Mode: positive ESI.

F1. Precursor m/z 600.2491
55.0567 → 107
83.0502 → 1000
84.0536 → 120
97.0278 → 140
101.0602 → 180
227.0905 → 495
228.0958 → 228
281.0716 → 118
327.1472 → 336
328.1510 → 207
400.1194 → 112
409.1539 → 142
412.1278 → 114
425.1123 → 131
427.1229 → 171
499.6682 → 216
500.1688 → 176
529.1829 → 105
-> Low-mass fragments fit 101.0602 C5H9O2+, 83.0502 C5H7O+. No confident formula. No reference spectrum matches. RT = 6.5 min

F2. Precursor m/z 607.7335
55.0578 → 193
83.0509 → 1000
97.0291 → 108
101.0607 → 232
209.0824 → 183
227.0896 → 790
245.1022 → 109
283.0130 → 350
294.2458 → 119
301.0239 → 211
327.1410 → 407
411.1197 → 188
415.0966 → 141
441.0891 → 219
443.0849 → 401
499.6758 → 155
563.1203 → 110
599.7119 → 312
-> Low-mass fragments fit 101.0607 C5H9O2+, 97.0291 C5H5O2+. No confident formula. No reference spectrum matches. RT = 6.5 min

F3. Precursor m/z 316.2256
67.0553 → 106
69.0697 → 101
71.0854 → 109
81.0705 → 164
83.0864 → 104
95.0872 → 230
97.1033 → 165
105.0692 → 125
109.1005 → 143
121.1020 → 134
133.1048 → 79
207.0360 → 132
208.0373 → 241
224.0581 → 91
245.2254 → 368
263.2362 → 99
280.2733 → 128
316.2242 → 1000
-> Tentatively the lipid FA 18:3;O amide (C18H31NO2, [M+Na]+). This ion alone may not settle the call. RT = 6.6 min.
Fragment ions: 67.0553 C5H7+; 69.0697 C5H9+; 71.0854 C5H11+; 81.0705 C6H9+; 83.0864 C6H11+; 105.0692 C8H9+; 109.1005 C8H13+; 121.1020 C9H13+; 263.2362 C18H31O+ (loss of NNaO); 316.2242 C18H31NNaO2+ (precursor)

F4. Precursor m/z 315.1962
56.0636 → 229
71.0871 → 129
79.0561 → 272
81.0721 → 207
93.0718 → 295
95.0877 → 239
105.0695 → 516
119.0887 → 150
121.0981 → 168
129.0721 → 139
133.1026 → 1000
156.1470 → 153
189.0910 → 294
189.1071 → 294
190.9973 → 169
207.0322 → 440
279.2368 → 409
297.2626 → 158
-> Composition C20H27O3+; not identified further. Some main peaks are unassigned, so the spectrum may be mixed. RT = 6.5 min

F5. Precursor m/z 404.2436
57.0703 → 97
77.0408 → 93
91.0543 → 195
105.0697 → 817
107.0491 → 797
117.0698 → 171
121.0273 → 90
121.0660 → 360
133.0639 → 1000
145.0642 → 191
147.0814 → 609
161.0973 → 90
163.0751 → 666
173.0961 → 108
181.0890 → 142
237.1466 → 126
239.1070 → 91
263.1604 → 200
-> C23H34NO5+; most likely C23H33NO5 as [M+H]+. No structure assigned. RT = 6.6 min.
Fragment ions: 57.0703 C4H9+; 91.0543 C7H7+; 105.0697 C8H9+; 107.0491 C7H7O+; 117.0698 C9H9+; 133.0639 C9H9O+; 145.0642 C10H9O+; 147.0814 C10H11O+; 163.0751 C10H11O2+; 173.0961 C12H13O+; 181.0890 C13H11N+•

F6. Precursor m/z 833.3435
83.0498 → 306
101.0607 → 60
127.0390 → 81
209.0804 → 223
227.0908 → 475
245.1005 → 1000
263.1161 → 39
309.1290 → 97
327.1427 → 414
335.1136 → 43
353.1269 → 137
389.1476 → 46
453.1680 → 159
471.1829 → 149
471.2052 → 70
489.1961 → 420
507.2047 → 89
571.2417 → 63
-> Ion formula probably C38H57O20+. RT = 6.5 min.
Fragment ions: 83.0498 C5H7O+; 101.0607 C5H9O2+; 127.0390 C6H7O3+; 209.0804 C11H13O4+; 227.0908 C11H15O5+; 245.1005 C11H17O6+; 309.1290 C23H17O+; 327.1427 C16H23O7+; 335.1136 C17H19O7+; 453.1680 C29H25O5+; 471.2052 C19H35O13+; 489.1961 C22H33O12+; 507.2047 C22H35O13+

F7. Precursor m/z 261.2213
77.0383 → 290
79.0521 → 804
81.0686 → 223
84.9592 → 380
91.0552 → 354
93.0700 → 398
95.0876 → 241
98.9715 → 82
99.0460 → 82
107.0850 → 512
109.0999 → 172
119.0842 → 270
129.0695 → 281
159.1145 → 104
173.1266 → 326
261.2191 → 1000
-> Low-mass fragments fit 107.0850 C8H11+, 93.0700 C7H9+, 91.0552 C7H7+, 77.0383 C6H5+. Commonly read as 91.0552 (benzyl or tropylium), though other structures fit. No confident formula. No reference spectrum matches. RT = 6.4 min

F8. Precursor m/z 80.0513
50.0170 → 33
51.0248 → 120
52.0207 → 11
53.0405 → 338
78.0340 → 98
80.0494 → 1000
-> Composition C5H6N+; not identified further. RT = 6.6 min

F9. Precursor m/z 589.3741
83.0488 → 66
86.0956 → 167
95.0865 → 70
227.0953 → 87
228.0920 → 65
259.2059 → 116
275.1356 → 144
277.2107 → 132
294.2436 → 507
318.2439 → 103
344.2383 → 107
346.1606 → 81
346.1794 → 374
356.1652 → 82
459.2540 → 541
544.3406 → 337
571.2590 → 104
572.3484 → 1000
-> Mass differences fit NH3 to 572.3484. Low-mass fragments fit 95.0865 C7H11+, 86.0956 C5H12N+. Commonly read as 86.0956 (leucine or isoleucine immonium), though other structures fit. No confident formula. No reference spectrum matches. RT = 6.6 min

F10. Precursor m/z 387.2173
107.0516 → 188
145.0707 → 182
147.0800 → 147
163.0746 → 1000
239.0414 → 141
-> Ion formula probably C23H31O5+. This ion alone may not settle the call. RT = 6.4 min.
Fragment ions: 147.0800 C10H11O+; 163.0746 C10H11O2+

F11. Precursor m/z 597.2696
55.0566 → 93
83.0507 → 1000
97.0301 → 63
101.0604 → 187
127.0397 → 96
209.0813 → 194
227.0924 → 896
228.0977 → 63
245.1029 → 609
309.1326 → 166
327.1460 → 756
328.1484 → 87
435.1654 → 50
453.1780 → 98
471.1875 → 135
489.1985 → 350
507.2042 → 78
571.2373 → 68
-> Low-mass fragments fit 127.0397 C6H7O3+, 101.0604 C5H9O2+. No confident formula. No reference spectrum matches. RT = 6.5 min

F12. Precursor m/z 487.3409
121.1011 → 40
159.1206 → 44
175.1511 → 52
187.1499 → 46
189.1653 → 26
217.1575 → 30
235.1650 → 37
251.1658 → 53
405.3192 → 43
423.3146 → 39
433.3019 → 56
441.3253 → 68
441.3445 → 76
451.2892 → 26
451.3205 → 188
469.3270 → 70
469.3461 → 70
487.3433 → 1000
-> Composition C30H47O5+; not identified further. This scan alone may not settle the call. RT = 6.5 min

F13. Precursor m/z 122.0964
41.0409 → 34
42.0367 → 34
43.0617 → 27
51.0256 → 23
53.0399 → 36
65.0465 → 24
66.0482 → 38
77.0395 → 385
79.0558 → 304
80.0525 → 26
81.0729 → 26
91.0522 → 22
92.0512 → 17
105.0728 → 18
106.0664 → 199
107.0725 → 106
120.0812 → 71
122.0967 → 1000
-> Composition C8H12N+; not identified further. This scan alone may not settle the call. RT = 6.6 min

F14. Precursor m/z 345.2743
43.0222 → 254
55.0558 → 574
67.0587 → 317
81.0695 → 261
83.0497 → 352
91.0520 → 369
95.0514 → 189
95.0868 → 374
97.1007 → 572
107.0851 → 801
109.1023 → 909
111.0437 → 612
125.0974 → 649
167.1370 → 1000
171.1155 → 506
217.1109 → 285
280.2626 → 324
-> Low-mass fragments fit 109.1023 C8H13+, 107.0851 C8H11+, 97.1007 C7H13+, 83.0497 C5H7O+, 81.0695 C6H9+. No confident formula. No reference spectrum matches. RT = 6.4 min

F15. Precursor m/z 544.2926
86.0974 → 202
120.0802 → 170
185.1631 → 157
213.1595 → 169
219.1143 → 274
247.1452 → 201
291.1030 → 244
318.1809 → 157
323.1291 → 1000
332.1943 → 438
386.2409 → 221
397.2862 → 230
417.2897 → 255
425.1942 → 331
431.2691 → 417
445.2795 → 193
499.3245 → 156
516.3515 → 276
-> Composition C30H42NO8+; not identified further. This scan alone may not settle the call. RT = 6.4 min.
Fragment ions: 291.1030 C19H15O3+; 318.1809 C19H26O4+•; 323.1291 C20H19O4+; 417.2897 C25H39NO4+•; 425.1942 C25H29O6+; 431.2691 C25H37NO5+•; 445.2795 C26H39NO5+•

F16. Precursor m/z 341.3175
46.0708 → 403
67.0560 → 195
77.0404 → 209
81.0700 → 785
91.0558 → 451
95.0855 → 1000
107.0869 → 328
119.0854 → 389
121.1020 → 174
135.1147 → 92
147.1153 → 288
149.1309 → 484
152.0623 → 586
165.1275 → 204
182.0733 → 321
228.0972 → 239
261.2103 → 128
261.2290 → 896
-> Low-mass fragments fit 121.1020 C9H13+, 119.0854 C9H11+, 95.0855 C7H11+, 81.0700 C6H9+. No confident formula. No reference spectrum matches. RT = 6.4 min

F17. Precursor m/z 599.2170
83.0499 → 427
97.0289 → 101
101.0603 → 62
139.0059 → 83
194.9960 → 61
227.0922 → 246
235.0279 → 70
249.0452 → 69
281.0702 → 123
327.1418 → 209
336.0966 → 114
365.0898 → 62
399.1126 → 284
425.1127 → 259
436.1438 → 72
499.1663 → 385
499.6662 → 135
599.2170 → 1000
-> Low-mass fragments fit 101.0603 C5H9O2+, 97.0289 C5H5O2+, 83.0499 C5H7O+. No confident formula. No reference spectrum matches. RT = 6.5 min

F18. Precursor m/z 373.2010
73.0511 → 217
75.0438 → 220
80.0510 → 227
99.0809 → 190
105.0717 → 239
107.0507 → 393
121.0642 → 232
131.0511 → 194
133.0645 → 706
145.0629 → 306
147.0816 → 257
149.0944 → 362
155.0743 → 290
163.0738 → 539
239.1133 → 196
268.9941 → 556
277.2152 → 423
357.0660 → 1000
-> C22H29O5+; most likely C22H28O5 as [M+H]+. No structure assigned. Some main peaks are unassigned, so the spectrum may be mixed. RT = 6.6 min

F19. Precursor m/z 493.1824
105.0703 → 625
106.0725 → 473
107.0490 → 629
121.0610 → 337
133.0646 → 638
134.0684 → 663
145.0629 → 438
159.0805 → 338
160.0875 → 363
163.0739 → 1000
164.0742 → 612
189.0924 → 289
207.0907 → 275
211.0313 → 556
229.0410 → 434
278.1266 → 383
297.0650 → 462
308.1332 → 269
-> Low-mass fragments fit 105.0703 C8H9+. No confident formula. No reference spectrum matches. RT = 6.5 min

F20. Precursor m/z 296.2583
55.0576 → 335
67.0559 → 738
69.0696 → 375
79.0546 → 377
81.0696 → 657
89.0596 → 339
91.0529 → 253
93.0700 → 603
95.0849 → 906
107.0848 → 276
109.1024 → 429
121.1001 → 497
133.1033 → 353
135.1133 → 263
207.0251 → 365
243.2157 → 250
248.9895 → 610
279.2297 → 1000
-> Composition C18H34NO2+; not identified further. This scan alone may not settle the call. RT = 6.6 min

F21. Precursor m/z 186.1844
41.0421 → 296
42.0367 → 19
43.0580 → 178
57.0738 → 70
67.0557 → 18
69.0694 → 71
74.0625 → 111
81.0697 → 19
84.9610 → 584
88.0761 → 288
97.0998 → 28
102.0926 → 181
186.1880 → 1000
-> Low-mass fragments fit 88.0761 C4H10NO+, 69.0694 C5H9+. No confident formula. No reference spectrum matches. RT = 6.6 min

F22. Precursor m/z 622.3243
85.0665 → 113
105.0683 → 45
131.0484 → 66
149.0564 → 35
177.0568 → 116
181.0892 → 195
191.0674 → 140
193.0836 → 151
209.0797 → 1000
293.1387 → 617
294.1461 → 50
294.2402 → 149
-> [M+NH4]+ of C32H44O11; a weak lead is COc1cc(C(O)C(COC(=O)CC(C)C)Oc2c(OC)cc(C=CCOC(=O)CC(C)C)cc2OC)cc(OC)c1O or something close to it. RT = 6.6 min.
Fragment ions: 131.0484 C9H7O+; 177.0568 C13H7N+•; 181.0892 C13H11N+•; 209.0797 C11H13O4+; 293.1387 C16H21O5+
Ranked candidates for C32H44O11 [M+NH4]+: COc1cc(C(O)C(COC(=O)CC(C)C)Oc2c(OC)cc(C=CCOC(=O)CC(C)C)cc2OC)cc(OC)c1O (0.34); COc1cc(C(OC(=O)CC(C)C)C(C)Oc2c(OC)cc(C(O)C(C)OC(=O)CC(C)C)cc2OC)cc2c1OCO2 (in silico) (0.03); none of these (0.63)

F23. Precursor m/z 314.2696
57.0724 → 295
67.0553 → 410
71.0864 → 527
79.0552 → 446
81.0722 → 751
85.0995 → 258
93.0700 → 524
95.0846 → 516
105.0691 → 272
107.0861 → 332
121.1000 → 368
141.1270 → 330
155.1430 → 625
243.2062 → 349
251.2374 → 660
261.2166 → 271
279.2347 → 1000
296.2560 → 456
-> Composition C18H36NO3+; not identified further. RT = 6.6 min.
Fragment ions: 67.0553 C5H7+; 71.0864 C5H11+; 79.0552 C6H7+; 93.0700 C7H9+; 95.0846 C7H11+; 105.0691 C8H9+; 107.0861 C8H11+; 141.1270 C9H17O+; 155.1430 C10H19O+; 251.2374 C17H31O+ (loss of CH5NO2)

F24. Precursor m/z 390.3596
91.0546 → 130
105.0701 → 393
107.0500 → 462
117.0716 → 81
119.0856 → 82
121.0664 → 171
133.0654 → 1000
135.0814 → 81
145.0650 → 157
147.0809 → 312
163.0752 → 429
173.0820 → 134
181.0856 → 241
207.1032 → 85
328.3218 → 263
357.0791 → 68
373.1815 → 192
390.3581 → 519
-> Ion formula probably C22H48NO4+. RT = 6.5 min

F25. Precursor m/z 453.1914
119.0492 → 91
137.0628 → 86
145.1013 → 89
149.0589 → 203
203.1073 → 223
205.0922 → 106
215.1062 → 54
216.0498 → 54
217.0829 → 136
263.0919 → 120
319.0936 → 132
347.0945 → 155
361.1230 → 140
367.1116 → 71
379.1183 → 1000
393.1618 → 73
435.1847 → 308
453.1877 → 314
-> C26H29O7+; most likely C26H28O7 as [M+H]+. No structure assigned. This scan alone may not settle the call. RT = 6.6 min.
Fragment ions: 119.0492 C8H7O+; 145.1013 C11H13+; 149.0589 C9H9O2+; 203.1073 C13H15O2+; 215.1062 C14H15O2+; 263.0919 C14H15O5+; 379.1183 C22H19O6+ (loss of C4H10O); 453.1877 C26H29O7+ (precursor)

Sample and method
Source given for the study: unidentified soil organisms
Instrument: TripleTOF 5600
Study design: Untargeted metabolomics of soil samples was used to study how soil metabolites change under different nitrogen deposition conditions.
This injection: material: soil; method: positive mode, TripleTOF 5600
Data set: Nitrogen deposition soil samples
Tags: untargeted soil metabolomics
Repository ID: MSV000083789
